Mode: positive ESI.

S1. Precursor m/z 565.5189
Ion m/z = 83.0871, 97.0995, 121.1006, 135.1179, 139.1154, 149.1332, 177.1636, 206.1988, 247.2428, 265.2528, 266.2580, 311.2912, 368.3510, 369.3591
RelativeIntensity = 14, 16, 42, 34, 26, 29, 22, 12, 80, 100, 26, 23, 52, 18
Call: Composition C36H69O4+; not identified further. This scan alone may not settle the call. Retention 514 s.
Peak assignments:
- 121.1006: C9H13+
- 149.1332: C11H17+
- 177.1636: C13H21+
- 247.2428: C18H31+
- 265.2528: C18H33O+

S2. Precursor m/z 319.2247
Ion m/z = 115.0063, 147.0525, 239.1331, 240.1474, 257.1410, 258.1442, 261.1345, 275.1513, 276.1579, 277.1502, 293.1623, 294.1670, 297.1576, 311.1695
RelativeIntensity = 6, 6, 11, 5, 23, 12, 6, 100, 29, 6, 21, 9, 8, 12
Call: Composition C18H32NaO3+; not identified further. Another ion of the same compound would help confirm this. Some main peaks are unassigned, so the spectrum may be mixed. Retention 418 s.

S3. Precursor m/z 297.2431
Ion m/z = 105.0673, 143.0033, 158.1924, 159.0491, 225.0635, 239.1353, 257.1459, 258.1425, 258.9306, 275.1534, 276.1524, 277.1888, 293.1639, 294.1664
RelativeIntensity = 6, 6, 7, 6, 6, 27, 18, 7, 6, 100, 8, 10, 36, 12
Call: Best ion formula, uncertain: C18H33O3+. This scan alone may not settle the call. Some main peaks are unassigned, so the spectrum may be mixed. Retention 423 s.

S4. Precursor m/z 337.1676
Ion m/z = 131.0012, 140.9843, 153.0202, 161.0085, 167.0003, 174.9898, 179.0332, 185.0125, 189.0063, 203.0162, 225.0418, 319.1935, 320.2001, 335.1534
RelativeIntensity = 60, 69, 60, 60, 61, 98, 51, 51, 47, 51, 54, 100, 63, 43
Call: Likely metal adduct ion. This scan alone may not settle the call. Retention 490 s.

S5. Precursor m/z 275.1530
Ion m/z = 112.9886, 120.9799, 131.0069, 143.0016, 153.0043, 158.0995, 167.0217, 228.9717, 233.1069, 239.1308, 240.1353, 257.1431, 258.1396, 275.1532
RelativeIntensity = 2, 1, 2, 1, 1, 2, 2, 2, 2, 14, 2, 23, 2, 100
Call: Mass differences fit H2O to 257.1431, 2 H2O to 239.1308. No confident formula. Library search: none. Retention 418 s.

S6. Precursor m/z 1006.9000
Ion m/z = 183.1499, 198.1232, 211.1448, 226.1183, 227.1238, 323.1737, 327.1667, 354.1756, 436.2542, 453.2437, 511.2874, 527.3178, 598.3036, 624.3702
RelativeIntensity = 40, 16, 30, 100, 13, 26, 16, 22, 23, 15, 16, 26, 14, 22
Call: No confident formula. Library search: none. Retention 308 s.

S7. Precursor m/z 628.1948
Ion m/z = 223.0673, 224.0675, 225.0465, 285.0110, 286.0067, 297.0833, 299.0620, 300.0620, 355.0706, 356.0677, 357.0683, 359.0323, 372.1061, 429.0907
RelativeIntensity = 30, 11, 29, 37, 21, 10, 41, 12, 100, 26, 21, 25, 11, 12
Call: Likely siloxane background ion. Retention 544 s.

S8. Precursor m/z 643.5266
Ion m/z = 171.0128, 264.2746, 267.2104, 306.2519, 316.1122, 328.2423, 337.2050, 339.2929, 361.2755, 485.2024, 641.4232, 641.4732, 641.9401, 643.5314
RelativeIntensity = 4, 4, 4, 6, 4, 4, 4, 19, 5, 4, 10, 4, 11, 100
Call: Best ion formula, uncertain: C41H71O5+. This scan alone may not settle the call. Retention 516 s.

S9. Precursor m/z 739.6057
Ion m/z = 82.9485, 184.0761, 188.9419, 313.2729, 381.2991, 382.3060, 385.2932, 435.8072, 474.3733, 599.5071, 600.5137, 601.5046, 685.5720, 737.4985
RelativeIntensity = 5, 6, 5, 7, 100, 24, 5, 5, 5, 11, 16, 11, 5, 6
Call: Composition C42H84NaO8+; not identified further. This scan alone may not settle the call. Retention 520 s.
Peak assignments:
- 313.2729: C19H37O3+
- 601.5046: C35H69O7+ (C7H15NaO lost)

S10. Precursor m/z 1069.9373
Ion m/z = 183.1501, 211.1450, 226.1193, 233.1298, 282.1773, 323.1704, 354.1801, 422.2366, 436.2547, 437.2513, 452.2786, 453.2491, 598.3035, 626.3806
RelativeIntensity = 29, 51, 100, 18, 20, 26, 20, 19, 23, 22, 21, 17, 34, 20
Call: No confident formula. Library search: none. Retention 328 s.

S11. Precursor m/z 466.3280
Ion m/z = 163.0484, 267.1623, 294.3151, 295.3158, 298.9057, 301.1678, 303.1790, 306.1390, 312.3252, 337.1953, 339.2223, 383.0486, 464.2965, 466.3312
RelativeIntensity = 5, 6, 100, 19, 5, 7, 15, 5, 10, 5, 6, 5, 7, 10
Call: Probably LPE O-18:1, C23H48NO6P, as [M+H]+. Retention 438 s.
Peak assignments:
- 294.3151: C20H40N+ (C3H9O6P lost)
- 312.3252: C20H42NO+ (C3H7O5P lost)
- 466.3312: C23H49NO6P+ precursor

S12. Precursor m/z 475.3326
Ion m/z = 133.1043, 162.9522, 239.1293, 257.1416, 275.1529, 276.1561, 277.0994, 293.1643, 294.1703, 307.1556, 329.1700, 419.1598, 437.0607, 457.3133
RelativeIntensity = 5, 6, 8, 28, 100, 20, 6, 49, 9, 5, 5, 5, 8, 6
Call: Ranked ion formulas (unconfirmed): C31H43N2O2+, score 0.10. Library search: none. Retention 421 s.

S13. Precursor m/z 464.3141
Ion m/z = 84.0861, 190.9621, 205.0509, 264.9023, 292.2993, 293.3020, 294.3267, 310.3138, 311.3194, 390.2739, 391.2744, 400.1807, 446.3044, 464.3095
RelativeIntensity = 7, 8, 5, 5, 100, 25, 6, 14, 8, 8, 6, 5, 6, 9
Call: Probably LPE O-18:2, C23H46NO6P, as [M+H]+. Retention 410 s.
Peak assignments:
- 292.2993: C20H38N+ (C3H9O6P lost)
- 446.3044: C23H45NO5P+ (H2O lost)
- 464.3095: C23H47NO6P+ precursor

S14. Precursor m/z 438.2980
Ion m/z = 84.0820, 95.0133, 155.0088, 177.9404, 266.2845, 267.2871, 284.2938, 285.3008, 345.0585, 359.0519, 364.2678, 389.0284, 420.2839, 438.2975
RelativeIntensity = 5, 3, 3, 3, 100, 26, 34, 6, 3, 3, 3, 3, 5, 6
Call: Probably LPE O-16:1, C21H44NO6P, as [M+H]+. This scan alone may not settle the call. Retention 399 s.
Peak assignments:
- 266.2845: C18H36N+ (C3H9O6P lost)
- 284.2938: C18H38NO+ (C3H7O5P lost)
- 438.2975: C21H45NO6P+ precursor

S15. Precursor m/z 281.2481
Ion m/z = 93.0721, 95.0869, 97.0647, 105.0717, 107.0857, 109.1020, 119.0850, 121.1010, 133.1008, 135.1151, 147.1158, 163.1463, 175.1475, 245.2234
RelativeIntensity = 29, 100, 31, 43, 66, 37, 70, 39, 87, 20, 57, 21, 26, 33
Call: Composition C18H33O2+; not identified further. This scan alone may not settle the call. Retention 485 s.

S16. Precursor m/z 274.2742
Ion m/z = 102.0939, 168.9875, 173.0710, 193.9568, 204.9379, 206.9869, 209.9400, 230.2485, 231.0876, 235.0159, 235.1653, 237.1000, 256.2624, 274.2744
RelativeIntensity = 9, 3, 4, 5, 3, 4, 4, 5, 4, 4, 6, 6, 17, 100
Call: Composition C16H36NO2+; not identified further. Retention 321 s.

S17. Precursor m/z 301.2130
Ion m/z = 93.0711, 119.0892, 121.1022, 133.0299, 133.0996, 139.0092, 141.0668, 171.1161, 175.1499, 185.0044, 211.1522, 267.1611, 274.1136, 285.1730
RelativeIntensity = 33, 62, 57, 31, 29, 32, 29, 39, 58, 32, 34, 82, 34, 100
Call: Best ion formula, uncertain: C18H30NaO2+. This scan alone may not settle the call. Some main peaks are unassigned, so the spectrum may be mixed. Retention 465 s.

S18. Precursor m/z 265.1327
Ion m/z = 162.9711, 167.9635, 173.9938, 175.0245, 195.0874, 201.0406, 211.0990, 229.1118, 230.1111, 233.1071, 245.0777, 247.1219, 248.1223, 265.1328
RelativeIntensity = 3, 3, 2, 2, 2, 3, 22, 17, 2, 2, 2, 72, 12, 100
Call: Best ion formula, uncertain: C17H17N2O+. This scan alone may not settle the call. Retention 367 s.
Peak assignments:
- 211.0990: C14H13NO+•
- 247.1219: C17H15N2+ (H2O lost)
- 265.1328: C17H17N2O+ precursor

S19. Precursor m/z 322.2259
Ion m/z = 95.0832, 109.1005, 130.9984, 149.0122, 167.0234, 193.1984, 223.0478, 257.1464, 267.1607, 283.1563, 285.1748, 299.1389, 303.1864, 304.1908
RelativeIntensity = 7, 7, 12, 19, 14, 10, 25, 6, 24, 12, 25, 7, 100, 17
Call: Small ions: 109.1005 C8H13+. No confident formula. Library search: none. Retention 434 s.

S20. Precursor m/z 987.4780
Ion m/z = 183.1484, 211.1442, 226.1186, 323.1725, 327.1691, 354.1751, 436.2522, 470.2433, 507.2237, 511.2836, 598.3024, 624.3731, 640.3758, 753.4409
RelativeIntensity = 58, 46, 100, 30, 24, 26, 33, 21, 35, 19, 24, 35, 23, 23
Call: No confident formula. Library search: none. Retention 315 s.

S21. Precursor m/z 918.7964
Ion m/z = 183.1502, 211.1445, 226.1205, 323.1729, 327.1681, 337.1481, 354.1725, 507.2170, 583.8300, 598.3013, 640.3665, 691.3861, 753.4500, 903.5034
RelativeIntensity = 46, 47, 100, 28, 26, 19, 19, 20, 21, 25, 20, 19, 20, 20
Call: No confident formula. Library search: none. Retention 324 s.

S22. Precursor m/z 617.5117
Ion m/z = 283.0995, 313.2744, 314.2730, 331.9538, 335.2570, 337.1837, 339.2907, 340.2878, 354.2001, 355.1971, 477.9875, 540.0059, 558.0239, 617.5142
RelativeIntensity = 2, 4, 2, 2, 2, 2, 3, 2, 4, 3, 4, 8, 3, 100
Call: Composition C37H70NaO5+; not identified further. This scan alone may not settle the call. Retention 512 s.

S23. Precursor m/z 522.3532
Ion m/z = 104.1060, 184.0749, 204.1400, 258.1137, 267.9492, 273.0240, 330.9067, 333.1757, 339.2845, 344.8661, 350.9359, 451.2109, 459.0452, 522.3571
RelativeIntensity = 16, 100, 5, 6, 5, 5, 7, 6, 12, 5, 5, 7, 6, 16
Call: Best ion formula, uncertain: C26H53NO7P+. Retention 402 s.
Peak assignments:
- 104.1060: C5H14NO+
- 184.0749: C12H10NO+
- 522.3571: C26H53NO7P+ precursor

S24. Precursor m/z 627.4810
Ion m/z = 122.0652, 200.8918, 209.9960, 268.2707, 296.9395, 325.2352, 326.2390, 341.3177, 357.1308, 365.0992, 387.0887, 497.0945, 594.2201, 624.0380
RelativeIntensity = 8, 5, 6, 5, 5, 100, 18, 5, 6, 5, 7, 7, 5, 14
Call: Composition C34H68NaO8+; not identified further. This scan alone may not settle the call. Retention 429 s.
Peak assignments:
- 325.2352: C17H34NaO4+

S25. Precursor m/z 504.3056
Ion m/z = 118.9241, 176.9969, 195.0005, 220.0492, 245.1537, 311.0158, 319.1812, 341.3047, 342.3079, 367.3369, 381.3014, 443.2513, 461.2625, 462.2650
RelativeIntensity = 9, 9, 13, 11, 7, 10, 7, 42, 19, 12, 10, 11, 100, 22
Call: Probably LPE 18:0, C23H48NO7P, as [M+Na]+. Retention 426 s.
Peak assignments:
- 245.1537: C16H21O2+
- 341.3047: C21H41O3+ (C2H7NNaO4P lost)
- 443.2513: C21H41NaO6P+ (C2H7NO lost)
- 461.2625: C21H43NaO7P+ (C2H5N lost)

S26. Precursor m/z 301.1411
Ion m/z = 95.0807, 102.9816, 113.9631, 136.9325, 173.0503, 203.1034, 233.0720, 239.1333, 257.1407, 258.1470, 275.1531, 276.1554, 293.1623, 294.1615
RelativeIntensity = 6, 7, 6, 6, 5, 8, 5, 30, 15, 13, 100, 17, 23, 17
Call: Composition C16H22NaO4+; not identified further. Another ion of the same compound would help confirm this. Some main peaks are unassigned, so the spectrum may be mixed. Retention 418 s.

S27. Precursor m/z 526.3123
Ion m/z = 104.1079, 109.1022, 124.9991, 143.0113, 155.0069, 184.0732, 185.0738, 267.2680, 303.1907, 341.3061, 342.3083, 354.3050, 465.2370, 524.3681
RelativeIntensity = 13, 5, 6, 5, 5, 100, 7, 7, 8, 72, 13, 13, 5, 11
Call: A weak lead: LPS 18:0, C24H48NO9P, [M+H]+. Retention 428 s.
Peak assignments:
- 104.1079: C5H14NO+
- 124.9991: C2H6O4P+
- 143.0113: C2H8O5P+
- 184.0732: C5H15NO4P+
- 267.2680: C18H35O+
- 341.3061: C21H41O3+ (C3H8NO6P lost)

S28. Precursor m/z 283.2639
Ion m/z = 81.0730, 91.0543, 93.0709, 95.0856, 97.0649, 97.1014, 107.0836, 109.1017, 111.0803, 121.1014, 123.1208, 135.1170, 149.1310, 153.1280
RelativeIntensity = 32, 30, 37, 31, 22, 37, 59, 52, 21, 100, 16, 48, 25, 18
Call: Ion C18H35O2+, likely [M+H]+ of C18H34O2; structure open. Retention 513 s.
Peak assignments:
- 91.0543: C7H7+ (C11H28O2 lost)
- 95.0856: C7H11+ (C11H24O2 lost)
- 97.0649: C6H9O+ (C12H26O lost)
- 97.1014: C7H13+ (C11H22O2 lost)
- 109.1017: C8H13+ (C10H22O2 lost)
- 111.0803: C7H11O+ (C11H24O lost)
- 121.1014: C9H13+ (C9H22O2 lost)
- 135.1170: C10H15+ (C8H20O2 lost)
- 153.1280: C10H17O+ (C8H18O lost)

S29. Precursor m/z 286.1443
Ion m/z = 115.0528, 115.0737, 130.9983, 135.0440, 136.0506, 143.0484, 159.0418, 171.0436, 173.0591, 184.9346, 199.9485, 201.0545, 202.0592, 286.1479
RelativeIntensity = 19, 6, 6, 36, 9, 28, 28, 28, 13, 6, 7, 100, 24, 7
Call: Composition C17H20NO3+; not identified further. Likely class: Benzodioxoles. This scan alone may not settle the call. Retention 332 s.
Peak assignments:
- 135.0440: C8H7O2+ (C9H13NO lost)
- 143.0484: C10H7O+ (C7H13NO2 lost)
- 171.0436: C11H7O2+ (C6H13NO lost)
- 173.0591: C11H9O2+ (C6H11NO lost)
- 201.0545: C12H9O3+ (C5H11N lost)

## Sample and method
Species: Homo sapiens
Acquired on: maXis
Sample: extract: methanol-water (4:1); method: positive ESI, C18 RP-UPLC, maXis Impact, 5 uL injection; material: breast milk; clinical group: healthy
Tags: breast milk, GNPS, SEED CMI
Accession: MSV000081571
